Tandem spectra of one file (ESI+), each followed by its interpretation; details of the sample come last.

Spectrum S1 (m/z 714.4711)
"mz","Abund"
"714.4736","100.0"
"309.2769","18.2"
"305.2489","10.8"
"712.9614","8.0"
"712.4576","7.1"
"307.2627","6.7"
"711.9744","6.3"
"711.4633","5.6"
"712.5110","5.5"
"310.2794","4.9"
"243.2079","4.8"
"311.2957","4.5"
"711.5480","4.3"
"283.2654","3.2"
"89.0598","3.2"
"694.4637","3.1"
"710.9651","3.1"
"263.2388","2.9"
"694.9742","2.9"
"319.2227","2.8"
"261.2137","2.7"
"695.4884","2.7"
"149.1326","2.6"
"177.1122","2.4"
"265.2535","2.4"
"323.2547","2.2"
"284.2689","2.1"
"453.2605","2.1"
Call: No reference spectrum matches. No confident formula. Neutral losses: HF to 694.4637. By mass alone: 149.1326 C11H17+, 89.0598 C4H9O2+. Commonly read as 89.0598 (polyethylene glycol unit), though other structures fit. Eluted at 519 s.

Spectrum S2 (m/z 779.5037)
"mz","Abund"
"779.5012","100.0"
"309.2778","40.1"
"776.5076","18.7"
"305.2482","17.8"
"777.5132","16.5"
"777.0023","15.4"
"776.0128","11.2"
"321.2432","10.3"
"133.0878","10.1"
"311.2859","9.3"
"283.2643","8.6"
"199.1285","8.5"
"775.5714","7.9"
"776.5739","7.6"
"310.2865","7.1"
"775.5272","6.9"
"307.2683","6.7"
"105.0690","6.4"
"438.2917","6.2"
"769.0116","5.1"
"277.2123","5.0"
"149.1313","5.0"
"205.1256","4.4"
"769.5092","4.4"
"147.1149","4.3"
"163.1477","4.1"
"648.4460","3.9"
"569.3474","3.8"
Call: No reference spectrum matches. No confident formula. By mass alone: 163.1477 C12H19+, 105.0690 C8H9+. Eluted at 523 s.

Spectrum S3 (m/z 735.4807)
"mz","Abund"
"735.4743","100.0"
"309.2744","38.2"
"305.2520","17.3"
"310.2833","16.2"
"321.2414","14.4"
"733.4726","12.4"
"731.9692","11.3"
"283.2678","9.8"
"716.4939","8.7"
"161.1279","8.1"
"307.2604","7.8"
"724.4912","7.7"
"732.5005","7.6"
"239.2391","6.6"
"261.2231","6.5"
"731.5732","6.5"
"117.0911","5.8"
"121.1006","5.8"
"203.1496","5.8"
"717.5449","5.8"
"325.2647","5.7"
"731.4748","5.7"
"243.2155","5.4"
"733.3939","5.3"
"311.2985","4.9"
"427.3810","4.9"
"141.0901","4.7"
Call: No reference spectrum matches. No confident formula. By mass alone: 121.1006 C9H13+, 117.0911 C6H13O2+. Eluted at 523 s.

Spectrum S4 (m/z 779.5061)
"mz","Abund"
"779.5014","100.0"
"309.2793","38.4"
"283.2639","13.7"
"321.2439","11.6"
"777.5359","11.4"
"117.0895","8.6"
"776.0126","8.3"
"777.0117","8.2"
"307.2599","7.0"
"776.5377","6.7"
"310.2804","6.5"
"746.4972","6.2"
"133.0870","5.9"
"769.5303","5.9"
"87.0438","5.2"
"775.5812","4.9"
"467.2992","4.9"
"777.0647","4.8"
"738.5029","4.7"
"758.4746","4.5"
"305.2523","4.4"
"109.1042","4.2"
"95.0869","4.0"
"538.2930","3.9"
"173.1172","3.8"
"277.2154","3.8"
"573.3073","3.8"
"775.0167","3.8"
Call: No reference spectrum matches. No confident formula. By mass alone: 173.1172 C9H17O3+, 87.0438 C4H7O2+. Eluted at 524 s.

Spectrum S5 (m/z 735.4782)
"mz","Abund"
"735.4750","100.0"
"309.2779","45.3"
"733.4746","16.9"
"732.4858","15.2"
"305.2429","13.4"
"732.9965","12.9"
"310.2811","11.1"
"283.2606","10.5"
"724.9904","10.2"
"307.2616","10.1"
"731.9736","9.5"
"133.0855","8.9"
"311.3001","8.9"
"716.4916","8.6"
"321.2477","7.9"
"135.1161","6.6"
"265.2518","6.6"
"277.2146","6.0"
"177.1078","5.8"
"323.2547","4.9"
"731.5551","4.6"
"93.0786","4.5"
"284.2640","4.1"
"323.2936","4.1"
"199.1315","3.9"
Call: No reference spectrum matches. No confident formula. By mass alone: 135.1161 C10H15+, 133.0855 C6H13O3+. Commonly read as 133.0855 (polyethylene glycol unit), though other structures fit. Eluted at 524 s.

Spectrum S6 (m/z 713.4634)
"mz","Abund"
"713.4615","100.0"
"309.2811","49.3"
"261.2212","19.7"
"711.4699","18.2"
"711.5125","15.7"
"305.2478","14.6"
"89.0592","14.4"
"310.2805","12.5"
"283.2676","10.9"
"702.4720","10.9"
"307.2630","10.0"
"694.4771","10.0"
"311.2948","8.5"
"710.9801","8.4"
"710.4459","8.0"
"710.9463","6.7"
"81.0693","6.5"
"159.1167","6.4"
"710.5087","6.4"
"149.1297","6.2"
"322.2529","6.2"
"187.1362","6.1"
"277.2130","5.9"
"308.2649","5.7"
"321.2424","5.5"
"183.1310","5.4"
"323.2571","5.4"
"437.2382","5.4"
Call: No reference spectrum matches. No confident formula. By mass alone: 159.1167 C12H15+, 89.0592 C4H9O2+, 81.0693 C6H9+. Commonly read as 89.0592 (polyethylene glycol unit), though other structures fit. Eluted at 525 s.

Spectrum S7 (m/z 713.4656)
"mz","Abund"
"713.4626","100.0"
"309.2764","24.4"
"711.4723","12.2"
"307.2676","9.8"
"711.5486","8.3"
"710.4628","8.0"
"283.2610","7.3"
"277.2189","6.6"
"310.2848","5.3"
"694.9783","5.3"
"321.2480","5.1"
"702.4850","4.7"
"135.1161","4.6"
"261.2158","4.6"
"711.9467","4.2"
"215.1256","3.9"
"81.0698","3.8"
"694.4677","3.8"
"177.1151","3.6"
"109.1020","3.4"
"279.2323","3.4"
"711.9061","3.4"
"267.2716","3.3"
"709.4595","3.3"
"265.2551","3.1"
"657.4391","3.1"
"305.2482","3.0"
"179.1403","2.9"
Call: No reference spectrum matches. No confident formula. By mass alone: 135.1161 C10H15+, 81.0698 C6H9+. Eluted at 527 s.

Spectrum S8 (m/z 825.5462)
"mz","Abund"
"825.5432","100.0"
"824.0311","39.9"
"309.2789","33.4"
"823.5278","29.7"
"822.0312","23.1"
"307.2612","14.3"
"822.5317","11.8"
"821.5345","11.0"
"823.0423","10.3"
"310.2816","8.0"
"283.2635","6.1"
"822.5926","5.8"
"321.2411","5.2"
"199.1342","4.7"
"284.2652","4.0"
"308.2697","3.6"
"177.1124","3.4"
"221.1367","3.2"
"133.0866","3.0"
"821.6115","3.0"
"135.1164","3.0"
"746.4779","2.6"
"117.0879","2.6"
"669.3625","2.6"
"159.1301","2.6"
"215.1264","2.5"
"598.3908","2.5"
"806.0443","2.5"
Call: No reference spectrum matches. No confident formula. By mass alone: 135.1164 C10H15+. Eluted at 528 s.

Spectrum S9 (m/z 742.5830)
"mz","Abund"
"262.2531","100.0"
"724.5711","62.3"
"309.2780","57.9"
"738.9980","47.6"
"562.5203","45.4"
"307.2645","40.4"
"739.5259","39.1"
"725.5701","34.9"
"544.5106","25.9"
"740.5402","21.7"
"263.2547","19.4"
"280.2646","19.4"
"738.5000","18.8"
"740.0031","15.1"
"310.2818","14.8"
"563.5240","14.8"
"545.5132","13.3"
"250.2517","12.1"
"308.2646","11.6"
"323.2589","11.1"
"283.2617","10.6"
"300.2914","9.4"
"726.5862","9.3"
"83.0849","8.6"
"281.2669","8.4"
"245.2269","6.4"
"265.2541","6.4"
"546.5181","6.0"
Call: Ion C42H80NO9+, likely [M+H]+ of C42H79NO9; structure open. Eluted at 535 s.

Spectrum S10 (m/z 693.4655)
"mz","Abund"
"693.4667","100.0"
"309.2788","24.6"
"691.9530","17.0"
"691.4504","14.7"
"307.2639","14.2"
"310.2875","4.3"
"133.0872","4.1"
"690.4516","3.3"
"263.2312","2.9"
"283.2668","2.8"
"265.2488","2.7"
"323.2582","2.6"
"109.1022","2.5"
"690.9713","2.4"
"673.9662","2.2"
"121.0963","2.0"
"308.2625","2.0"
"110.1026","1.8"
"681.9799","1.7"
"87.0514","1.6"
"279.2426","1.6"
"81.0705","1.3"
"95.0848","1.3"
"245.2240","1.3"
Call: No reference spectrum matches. No confident formula. By mass alone: 121.0963 C4H13N2O2+, 95.0848 C7H11+. Eluted at 537 s.

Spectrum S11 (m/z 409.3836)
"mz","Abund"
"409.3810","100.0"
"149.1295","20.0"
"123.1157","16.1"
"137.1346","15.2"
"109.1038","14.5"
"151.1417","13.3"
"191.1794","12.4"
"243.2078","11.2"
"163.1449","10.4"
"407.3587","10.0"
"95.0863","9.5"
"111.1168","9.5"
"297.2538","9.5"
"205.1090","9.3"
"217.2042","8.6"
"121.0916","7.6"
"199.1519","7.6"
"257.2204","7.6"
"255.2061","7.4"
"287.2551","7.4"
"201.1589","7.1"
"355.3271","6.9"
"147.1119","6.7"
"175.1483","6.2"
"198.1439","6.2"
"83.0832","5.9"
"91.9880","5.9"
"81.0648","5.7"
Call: Composition C30H49+; not identified further. A better scan would help confirm this. Eluted at 538 s.

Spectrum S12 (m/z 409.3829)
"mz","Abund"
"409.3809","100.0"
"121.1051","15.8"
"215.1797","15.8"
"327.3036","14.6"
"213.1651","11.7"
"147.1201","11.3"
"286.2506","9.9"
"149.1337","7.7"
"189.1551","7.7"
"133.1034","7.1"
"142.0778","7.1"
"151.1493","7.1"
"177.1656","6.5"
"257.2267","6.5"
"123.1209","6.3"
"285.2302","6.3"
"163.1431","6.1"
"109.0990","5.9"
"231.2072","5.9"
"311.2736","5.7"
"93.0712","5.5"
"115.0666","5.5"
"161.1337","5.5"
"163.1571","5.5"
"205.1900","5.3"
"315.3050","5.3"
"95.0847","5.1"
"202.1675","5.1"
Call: Ion formula probably C30H49+. Eluted at 539 s.

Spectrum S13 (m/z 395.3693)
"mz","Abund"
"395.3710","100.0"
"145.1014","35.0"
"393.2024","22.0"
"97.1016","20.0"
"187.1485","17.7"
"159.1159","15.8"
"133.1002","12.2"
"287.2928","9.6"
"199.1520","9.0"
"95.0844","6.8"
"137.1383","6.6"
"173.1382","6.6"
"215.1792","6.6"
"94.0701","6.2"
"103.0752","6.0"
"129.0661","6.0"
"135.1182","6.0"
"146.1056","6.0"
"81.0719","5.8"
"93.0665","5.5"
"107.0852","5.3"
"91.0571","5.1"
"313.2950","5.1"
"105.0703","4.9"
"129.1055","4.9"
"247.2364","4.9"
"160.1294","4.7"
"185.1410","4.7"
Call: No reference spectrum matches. No confident formula. By mass alone: 159.1159 C12H15+, 145.1014 C11H13+, 129.0661 C5H9N2O2+, 107.0852 C8H11+, 105.0703 C8H9+, 103.0752 C5H11O2+, 97.1016 C7H13+. Eluted at 544 s.

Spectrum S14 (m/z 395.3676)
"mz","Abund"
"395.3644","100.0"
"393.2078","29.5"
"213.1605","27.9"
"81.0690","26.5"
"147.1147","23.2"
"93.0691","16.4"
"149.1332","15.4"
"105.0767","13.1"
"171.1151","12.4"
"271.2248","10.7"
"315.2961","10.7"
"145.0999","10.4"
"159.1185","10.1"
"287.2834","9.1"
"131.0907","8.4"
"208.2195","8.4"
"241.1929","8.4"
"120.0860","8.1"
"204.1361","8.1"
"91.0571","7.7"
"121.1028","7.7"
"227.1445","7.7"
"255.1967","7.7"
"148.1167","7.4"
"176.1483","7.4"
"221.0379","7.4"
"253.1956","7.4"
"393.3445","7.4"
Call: Composition C29H47+; not identified further. A better scan would help confirm this. Eluted at 547 s.

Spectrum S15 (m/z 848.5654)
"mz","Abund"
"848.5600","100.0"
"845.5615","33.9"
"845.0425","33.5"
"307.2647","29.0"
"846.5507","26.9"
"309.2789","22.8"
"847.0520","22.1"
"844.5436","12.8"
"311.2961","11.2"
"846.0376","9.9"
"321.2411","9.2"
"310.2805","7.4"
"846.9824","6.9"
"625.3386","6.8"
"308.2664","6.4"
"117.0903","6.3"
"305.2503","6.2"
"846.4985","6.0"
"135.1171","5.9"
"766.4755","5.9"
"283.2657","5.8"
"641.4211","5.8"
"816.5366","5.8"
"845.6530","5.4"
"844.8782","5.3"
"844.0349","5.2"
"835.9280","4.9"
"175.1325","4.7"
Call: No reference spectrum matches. No confident formula. Neutral losses: CH4O to 816.5366. By mass alone: 135.1171 C10H15+. Eluted at 550 s.

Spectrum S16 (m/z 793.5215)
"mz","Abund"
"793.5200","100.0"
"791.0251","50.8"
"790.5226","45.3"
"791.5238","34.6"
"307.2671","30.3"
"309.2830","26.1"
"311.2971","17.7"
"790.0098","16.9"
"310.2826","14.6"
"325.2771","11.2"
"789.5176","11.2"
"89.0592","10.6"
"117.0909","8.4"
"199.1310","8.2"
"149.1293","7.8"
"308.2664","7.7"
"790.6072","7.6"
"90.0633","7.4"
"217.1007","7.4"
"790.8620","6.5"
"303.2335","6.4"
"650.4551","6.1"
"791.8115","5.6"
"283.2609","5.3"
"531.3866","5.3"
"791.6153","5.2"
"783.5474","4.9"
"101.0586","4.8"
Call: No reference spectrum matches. No confident formula. By mass alone: 117.0909 C6H13O2+, 89.0592 C4H9O2+. Commonly read as 89.0592 (polyethylene glycol unit), though other structures fit. Eluted at 552 s.

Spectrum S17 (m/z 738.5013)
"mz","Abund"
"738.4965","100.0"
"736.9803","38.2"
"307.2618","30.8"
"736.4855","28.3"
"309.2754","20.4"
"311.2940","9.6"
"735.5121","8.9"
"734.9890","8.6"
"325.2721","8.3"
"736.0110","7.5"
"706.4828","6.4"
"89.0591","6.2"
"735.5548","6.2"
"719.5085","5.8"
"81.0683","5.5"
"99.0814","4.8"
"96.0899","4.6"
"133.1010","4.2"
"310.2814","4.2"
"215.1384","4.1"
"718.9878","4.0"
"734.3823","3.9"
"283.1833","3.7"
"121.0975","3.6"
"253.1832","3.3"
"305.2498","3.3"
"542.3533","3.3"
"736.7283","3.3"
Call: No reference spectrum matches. No confident formula. By mass alone: 133.1010 C10H13+, 89.0591 C4H9O2+. Commonly read as 89.0591 (polyethylene glycol unit), though other structures fit. Eluted at 555 s.

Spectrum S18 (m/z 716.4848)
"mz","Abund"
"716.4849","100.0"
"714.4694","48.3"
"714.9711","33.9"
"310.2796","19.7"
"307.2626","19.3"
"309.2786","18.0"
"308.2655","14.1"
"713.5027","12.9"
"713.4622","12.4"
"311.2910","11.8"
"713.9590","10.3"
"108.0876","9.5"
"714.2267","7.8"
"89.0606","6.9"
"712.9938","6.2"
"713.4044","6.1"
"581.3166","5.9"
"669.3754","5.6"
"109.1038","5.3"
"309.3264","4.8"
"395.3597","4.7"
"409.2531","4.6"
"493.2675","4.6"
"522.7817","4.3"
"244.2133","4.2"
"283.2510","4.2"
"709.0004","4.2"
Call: Ion formula probably C38H71NO9P+. A better scan would help confirm this. Eluted at 557 s.

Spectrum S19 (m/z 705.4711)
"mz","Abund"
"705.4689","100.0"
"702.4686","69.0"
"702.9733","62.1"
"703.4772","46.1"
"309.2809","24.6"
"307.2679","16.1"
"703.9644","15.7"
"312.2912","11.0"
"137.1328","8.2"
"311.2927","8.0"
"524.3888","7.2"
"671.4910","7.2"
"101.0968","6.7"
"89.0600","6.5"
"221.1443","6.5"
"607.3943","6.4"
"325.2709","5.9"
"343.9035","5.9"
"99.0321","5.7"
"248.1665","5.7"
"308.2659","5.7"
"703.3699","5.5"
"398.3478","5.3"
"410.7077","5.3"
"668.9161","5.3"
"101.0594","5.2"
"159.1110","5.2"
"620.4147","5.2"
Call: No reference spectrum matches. No confident formula. By mass alone: 137.1328 C10H17+, 101.0594 C5H9O2+, 89.0600 C4H9O2+. Eluted at 558 s.
